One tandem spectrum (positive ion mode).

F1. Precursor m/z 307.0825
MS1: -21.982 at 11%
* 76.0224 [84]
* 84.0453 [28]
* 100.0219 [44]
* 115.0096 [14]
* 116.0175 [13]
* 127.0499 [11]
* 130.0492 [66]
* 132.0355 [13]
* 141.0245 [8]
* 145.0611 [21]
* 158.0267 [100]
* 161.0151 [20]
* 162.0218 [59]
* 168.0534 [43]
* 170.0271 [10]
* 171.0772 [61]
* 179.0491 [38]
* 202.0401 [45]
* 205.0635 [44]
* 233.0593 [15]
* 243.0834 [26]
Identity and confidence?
Small ions: 171.0772 C7H11N2O3+, 145.0611 C5H9N2O3+. Retention time: 3.0 min. Collision energy 30.

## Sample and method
Species: Homo sapiens
Mass spectrometer: Agilent 6545 QTOF
Run details: strain: MDA-MB-231; extract: 80% methanol; genotype: control (empty vector); material: breast cancer cells; chromatography: Reversed phase; Agilent InfityLab Poroshell 120 SB-C18 (100 x 2.1mm, 2.7um)
Dataset: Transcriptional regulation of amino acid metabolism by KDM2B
